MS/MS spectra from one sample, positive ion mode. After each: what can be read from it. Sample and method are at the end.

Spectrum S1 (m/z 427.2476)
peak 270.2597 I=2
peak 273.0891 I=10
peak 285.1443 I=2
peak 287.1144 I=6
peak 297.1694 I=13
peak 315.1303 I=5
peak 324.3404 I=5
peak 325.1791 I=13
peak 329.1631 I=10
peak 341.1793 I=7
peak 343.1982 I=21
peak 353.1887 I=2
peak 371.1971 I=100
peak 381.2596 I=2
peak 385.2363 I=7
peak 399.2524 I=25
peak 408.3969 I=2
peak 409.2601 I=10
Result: The ion is C26H35O5+. This scan alone may not settle the call. Retention 1334 s.

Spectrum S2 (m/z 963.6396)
peak 341.2691 I=12 C20H37O4+
peak 421.3617 I=2
peak 464.2996 I=24 C26H42NO6+
peak 482.3232 I=100 C23H49NO7P+
peak 945.6859 I=3
Result: The ion is C46H97N2O14P2+. This scan alone may not settle the call. Retention 1317 s.

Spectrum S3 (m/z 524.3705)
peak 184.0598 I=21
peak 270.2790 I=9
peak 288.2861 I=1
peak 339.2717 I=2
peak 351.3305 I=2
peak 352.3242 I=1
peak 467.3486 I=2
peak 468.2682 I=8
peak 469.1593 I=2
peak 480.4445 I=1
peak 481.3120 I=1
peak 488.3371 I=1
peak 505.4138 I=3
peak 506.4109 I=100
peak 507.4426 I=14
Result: Best ion formula, uncertain: C26H55NO7P+. Some main peaks are unassigned, so the spectrum may be mixed. Retention 1341 s.

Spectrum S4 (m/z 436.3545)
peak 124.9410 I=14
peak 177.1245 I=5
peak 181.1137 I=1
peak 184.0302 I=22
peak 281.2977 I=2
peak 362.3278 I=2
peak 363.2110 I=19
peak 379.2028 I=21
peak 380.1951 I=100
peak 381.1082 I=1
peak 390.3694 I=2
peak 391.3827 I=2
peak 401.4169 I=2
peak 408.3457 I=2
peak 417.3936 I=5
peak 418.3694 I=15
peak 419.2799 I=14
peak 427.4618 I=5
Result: Best ion formula, uncertain: C23H51NO4P+. This scan alone may not settle the call. Some main peaks are unassigned, so the spectrum may be mixed. Retention 1322 s.

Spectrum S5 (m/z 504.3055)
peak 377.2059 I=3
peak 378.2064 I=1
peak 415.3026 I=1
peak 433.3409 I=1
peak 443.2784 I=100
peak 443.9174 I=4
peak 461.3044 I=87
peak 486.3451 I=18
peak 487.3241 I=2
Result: Best ion formula, uncertain: C23H48NNaO7P+. This scan alone may not settle the call. Retention 1319 s.

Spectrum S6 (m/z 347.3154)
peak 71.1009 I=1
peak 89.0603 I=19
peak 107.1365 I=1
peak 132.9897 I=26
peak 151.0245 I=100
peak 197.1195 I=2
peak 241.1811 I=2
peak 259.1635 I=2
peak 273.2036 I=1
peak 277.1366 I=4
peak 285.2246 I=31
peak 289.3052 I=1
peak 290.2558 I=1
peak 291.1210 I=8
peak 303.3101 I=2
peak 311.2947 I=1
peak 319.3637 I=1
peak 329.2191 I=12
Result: Best ion formula, uncertain: C20H43O4+. This scan alone may not settle the call. Some main peaks are unassigned, so the spectrum may be mixed. Retention 1336 s.

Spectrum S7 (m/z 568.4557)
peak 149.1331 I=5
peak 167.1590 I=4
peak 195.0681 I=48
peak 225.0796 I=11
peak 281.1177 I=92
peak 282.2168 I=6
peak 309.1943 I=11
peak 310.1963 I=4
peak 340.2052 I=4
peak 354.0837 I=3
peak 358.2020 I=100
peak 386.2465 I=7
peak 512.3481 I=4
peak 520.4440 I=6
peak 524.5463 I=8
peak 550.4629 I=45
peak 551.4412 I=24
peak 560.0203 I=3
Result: Best ion formula, uncertain: C33H62NO6+. This scan alone may not settle the call. Retention 1327 s.

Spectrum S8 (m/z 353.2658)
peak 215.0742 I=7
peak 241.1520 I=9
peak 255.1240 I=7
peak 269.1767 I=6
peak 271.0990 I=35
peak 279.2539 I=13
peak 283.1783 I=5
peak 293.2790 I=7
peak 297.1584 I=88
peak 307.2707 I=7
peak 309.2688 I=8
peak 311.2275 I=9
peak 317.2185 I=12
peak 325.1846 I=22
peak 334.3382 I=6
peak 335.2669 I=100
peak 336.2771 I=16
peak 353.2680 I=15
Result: Best ion formula, uncertain: C19H38NaO4+. Another ion of the same compound would help confirm this. Some main peaks are unassigned, so the spectrum may be mixed. Retention 1335 s.

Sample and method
Organism: Homo sapiens
Acquired on: LTQ Orbitrap Velos
Study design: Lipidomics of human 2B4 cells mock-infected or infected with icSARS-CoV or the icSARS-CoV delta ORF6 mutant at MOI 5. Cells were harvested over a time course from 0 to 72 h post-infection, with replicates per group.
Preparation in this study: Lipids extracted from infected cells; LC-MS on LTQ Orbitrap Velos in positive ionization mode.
Run details: treatment: icSARS-CoV infection; dose: MOI 5; strain: 2B4; method: lipidomics, positive ionization, LTQ Orbitrap Velos; material: cells; time: 72 h post-infection
Dataset: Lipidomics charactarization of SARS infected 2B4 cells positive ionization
